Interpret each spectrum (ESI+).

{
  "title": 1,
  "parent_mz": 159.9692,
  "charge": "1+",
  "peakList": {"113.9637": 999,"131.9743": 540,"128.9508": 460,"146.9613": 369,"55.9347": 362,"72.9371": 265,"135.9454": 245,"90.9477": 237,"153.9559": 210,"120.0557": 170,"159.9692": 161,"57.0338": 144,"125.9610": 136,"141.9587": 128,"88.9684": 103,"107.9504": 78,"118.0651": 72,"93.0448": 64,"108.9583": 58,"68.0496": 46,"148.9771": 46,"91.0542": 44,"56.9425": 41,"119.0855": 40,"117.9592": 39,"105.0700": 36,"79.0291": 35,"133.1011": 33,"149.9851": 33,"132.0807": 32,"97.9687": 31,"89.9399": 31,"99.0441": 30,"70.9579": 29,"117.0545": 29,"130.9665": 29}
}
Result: Reads as inorganic or metal-containing ion. tR 12 s.

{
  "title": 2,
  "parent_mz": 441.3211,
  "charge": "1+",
  "peakList": {"159.0652": [999, "C7H11O4+"],"381.2998": [521, "C23H41O4+"],"95.0856": [298, "C7H11+"],"265.2527": [248, "C18H33O+"],"83.0855": [241, "C6H11+"],"81.0699": [236, "C6H9+"],"69.0700": [229, "C5H9+"],"97.1012": [190, "C7H13+"],"109.1012": [172, "C8H13+"],"135.1169": [130, "C10H15+"],"382.3031": 130,"67.0544": [127, "C5H7+"],"121.1012": [124, "C9H13+"],"57.0338": [104, "C3H5O+"],"55.0546": [97, "C4H7+"],"117.0547": [94, "C5H9O3+"],"57.0702": [90, "C4H9+"],"111.1169": [84, "C8H15+"],"247.2421": [83, "C18H31+"],"71.0856": [68, "C5H11+"],"149.1325": [67, "C11H17+"],"123.1167": [64, "C9H15+"],"160.0687": 54,"93.0700": [53, "C7H9+"],"441.3205": [50, "precursor"],"107.0856": [50, "C8H11+"],"266.2563": 42,"85.1012": 37,"61.0287": 32,"151.1485": 27,"137.1324": 27,"111.0802": 26,"97.0648": 25,"223.1692": 25,"85.0647": 23,"125.1324": 22}
}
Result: Ion C25H45O6+, likely [M+H]+ of C25H44O6; structure open. Class: Glycerolipids. tR 4 s.

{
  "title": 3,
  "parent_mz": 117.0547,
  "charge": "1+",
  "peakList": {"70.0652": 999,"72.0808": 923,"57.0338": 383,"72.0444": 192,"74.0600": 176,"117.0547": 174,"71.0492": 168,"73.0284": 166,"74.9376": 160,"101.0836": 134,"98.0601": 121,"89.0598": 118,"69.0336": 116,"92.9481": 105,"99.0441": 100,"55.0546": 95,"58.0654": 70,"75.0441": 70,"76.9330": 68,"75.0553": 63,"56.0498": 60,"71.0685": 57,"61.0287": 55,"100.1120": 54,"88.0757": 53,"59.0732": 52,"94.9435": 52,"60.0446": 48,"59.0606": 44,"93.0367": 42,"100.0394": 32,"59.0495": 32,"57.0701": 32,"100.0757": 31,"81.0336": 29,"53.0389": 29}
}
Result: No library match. No confident formula. Neutral losses: H2O to 99.0441, CO to 89.0598, CH2O2 to 71.0492, C2H4O2 to 57.0338. Small ions: 99.0441 C5H7O2+, 89.0598 C4H9O2+, 75.0553 C2H7N2O+, 75.0441 C3H7O2+, 73.0284 C3H5O2+, 72.0444 C3H6NO+, 71.0492 C4H7O+, 69.0336 C4H5O+, 61.0287 C2H5O2+, 57.0338 C3H5O+, 56.0498 C3H6N+, 55.0546 C4H7+. tR 5 s.

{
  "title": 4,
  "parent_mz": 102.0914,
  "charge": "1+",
  "peakList": {"102.0914": [999, "precursor"],"87.0679": 612,"59.0606": 281,"85.0284": 281,"55.0546": [229, "C4H7+"],"56.0498": [220, "C3H6N+"],"60.0447": [121, "C2H6NO+"],"83.0491": 117,"57.0338": [94, "C3H5O+"],"57.0702": [78, "C4H9+"],"59.0494": [69, "C3H7O+"],"74.0601": [61, "C3H8NO+"],"84.0444": 45,"58.0654": [41, "C3H8N+"],"97.0076": 39,"72.0444": [25, "C3H6NO+"],"84.0808": [25, "C5H10N+"],"85.0648": [25, "C5H9O+"],"88.0711": 24,"86.0600": 20,"60.0811": 19,"57.0450": 18,"83.0601": 17,"75.0441": 17,"59.9305": 15,"55.0182": 14}
}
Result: Tentative composition C5H12NO+. tR 9 s.

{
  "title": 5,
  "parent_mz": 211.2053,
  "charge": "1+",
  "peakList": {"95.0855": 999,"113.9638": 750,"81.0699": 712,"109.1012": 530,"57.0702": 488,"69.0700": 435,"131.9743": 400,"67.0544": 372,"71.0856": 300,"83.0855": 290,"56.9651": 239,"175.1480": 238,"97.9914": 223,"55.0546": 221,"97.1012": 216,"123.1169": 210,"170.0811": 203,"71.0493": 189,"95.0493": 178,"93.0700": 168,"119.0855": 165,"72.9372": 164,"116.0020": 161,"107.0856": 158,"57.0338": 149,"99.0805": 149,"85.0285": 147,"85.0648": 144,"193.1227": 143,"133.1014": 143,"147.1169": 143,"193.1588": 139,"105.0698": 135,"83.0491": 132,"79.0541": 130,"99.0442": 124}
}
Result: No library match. No confident formula. Small ions: 123.1169 C9H15+, 109.1012 C8H13+, 99.0805 C6H11O+, 97.1012 C7H13+, 95.0855 C7H11+, 85.0648 C5H9O+, 83.0855 C6H11+, 83.0491 C5H7O+, 81.0699 C6H9+, 71.0856 C5H11+, 71.0493 C4H7O+, 69.0700 C5H9+, 67.0544 C5H7+, 57.0702 C4H9+, 57.0338 C3H5O+, 55.0546 C4H7+. tR 9 s.

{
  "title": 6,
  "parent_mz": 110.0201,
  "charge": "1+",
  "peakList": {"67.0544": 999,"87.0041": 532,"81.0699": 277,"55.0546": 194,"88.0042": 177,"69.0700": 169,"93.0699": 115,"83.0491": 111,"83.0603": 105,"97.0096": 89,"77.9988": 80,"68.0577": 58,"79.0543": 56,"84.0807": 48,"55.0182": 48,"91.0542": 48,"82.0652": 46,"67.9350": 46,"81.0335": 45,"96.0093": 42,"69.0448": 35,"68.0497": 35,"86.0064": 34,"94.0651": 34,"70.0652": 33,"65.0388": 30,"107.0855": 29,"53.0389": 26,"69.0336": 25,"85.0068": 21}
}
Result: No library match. No confident formula. tR 11 s.

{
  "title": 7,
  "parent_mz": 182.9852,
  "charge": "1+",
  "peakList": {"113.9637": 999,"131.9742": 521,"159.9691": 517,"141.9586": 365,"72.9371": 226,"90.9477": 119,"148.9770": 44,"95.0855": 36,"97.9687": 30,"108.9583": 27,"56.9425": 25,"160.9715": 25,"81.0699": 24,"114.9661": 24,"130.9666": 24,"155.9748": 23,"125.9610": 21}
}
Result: Reads as inorganic or metal-containing ion. tR 8 s.

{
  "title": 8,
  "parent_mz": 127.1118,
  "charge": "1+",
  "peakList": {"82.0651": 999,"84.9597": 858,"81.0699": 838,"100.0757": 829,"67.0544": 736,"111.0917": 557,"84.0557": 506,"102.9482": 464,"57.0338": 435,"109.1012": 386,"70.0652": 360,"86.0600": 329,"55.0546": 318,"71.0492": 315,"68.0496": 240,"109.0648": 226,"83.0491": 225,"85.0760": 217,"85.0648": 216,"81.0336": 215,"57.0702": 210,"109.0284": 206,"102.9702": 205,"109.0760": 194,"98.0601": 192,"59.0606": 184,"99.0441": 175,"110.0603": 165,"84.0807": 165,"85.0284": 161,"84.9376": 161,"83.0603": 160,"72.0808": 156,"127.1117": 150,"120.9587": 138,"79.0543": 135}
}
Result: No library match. No confident formula. Neutral losses: H2O to 109.1012, C3H6 to 85.0648, C2H6O to 81.0699, C4H8 to 71.0492. Small ions: 111.0917 C6H11N2+, 109.1012 C8H13+, 85.0760 C4H9N2+, 85.0648 C5H9O+, 84.0807 C5H10N+, 84.0557 C3H6N3+, 83.0603 C4H7N2+, 83.0491 C5H7O+, 82.0651 C5H8N+, 81.0699 C6H9+, 72.0808 C4H10N+, 71.0492 C4H7O+, 70.0652 C4H8N+, 68.0496 C4H6N+, 67.0544 C5H7+, 59.0606 C2H7N2+, 57.0702 C4H9+, 57.0338 C3H5O+, 55.0546 C4H7+. tR 6 s.

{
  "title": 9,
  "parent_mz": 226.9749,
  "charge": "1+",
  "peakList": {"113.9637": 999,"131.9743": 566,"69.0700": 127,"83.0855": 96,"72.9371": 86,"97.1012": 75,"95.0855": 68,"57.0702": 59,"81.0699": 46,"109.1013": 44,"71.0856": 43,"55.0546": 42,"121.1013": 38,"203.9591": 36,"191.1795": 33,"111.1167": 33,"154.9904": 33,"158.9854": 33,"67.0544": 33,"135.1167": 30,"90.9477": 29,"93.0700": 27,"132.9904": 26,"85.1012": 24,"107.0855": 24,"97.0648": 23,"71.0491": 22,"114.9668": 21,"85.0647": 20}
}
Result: Probably not a sample metabolite as such: iron adduct ion, FeC6H7N2O4+. tR 13 s.

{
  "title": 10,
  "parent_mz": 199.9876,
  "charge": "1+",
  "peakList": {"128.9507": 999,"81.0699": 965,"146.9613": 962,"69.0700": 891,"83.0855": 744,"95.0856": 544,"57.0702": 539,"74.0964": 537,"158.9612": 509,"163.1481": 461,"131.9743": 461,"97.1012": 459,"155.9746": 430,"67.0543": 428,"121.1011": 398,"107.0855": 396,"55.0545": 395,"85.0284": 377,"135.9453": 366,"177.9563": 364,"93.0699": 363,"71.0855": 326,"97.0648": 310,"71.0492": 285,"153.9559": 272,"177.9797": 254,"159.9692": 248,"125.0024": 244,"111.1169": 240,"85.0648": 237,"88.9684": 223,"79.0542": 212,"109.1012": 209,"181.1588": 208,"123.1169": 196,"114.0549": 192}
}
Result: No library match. No confident formula. tR 11 s.

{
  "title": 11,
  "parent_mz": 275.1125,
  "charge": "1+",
  "peakList": {"159.0652": [999, "C7H11O4+"],"57.0338": [284, "C3H5O+"],"117.0546": [134, "C5H9O3+"],"97.0649": [115, "C6H9O+"],"160.0685": 65,"275.1133": [48, "precursor"],"95.0855": [45, "C7H11+"],"208.8832": 37,"61.0286": 34,"226.8933": 34,"105.0696": 28,"257.2250": 27}
}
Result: Tentative composition C12H19O7+. The call may need more than this one scan. tR 7 s.

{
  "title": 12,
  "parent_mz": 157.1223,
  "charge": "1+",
  "peakList": {"125.0025": 999,"95.0855": [746, "C7H11+"],"69.0699": [722, "C5H9+"],"93.0699": [397, "C7H9+"],"106.9919": 367,"139.1117": [357, "C9H15O+"],"55.0545": [328, "C4H7+"],"157.1223": [322, "precursor"],"97.0648": [285, "C6H9O+"],"83.0491": [282, "C5H7O+"],"97.1012": [272, "C7H13+"],"121.1012": [237, "C9H13+"],"81.0699": [223, "C6H9+"],"79.0542": [209, "C6H7+"],"97.0076": 195,"67.0544": [166, "C5H7+"],"113.9637": 120,"139.0754": 117,"83.0855": [110, "C6H11+"],"115.9640": 106,"111.9683": 96,"57.0338": [93, "C3H5O+"],"96.0888": 92,"71.0492": [92, "C4H7O+"],"57.0702": [91, "C4H9+"],"111.0804": [87, "C7H11O+"],"71.0855": [76, "C5H11+"],"131.9743": 73,"72.9371": 68,"110.1043": 68,"84.0807": 67,"86.0964": 67,"113.0961": [65, "C7H13O+"],"116.1070": 65,"73.0284": [62, "C3H5O2+"],"112.0757": 59}
}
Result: Ion C9H17O2+, likely [M+H]+ of C9H16O2; structure open. tR 10 s.
Structure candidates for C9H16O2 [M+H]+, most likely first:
Delta-nonalactone, CCCCC1CCCC(=O)O1 0.28
-Nonanolactone, CCCCCC1CCC(=O)O1 0.14
3-Methyl-4-octanolide, CCCCC1OC(=O)CC1C 0.05
4-Hydroxynonenal, CCCCCC(O)C=CC=O 0.03
not listed 0.50

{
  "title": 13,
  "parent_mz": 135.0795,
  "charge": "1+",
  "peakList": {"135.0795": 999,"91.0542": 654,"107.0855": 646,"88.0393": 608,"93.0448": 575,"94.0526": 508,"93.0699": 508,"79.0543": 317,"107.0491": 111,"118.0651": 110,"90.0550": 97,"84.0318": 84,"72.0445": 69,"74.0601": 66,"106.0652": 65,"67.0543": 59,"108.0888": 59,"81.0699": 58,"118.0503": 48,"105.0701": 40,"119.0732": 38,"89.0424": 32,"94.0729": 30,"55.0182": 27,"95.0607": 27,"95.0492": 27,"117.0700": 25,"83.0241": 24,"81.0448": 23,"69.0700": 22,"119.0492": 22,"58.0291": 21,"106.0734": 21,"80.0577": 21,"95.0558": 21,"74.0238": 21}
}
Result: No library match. No confident formula. Neutral losses: CO to 107.0855, C2H4 to 107.0491, C2H2O to 93.0699. Small ions: 107.0855 C8H11+, 107.0491 C7H7O+, 106.0652 C7H8N+, 105.0701 C8H9+, 93.0699 C7H9+, 93.0448 C5H5N2+, 91.0542 C7H7+, 81.0699 C6H9+, 79.0543 C6H7+, 67.0543 C5H7+. tR 5 s.

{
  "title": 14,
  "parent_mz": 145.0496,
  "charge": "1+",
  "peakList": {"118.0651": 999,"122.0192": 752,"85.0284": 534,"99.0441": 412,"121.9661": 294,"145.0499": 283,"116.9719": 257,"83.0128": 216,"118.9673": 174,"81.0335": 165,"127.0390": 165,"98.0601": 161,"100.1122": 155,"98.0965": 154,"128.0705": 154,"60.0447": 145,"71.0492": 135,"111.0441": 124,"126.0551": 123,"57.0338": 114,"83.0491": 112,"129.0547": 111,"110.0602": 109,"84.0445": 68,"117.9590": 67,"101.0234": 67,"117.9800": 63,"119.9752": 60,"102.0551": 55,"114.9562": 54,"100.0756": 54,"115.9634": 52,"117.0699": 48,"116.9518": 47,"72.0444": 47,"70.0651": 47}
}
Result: Ion formula C6H9O4+; adduct and structure open. Some main peaks are unassigned, so the spectrum may be mixed. tR 6 s.

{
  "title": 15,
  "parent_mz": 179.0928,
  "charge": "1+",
  "peakList": {"137.0822": [999, "C6H9N4+"],"179.0929": [208, "precursor"],"95.0604": [165, "C5H7N2+"],"138.0862": 59,"155.9747": 51,"95.0855": 51,"81.0699": [41, "C6H9+"],"109.1012": 28,"161.0822": 28,"67.0543": 27,"120.0556": 24,"161.1324": 24,"68.0496": 21}
}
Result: Ion C8H11N4O+, likely [M+H]+ of C8H10N4O; structure open. tR 4 s.

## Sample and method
Species: Baboon
Mass spectrometer: Q Exactive
Preparation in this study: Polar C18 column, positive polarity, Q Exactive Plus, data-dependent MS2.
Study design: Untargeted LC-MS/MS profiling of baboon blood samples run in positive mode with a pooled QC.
Material: blood
Method: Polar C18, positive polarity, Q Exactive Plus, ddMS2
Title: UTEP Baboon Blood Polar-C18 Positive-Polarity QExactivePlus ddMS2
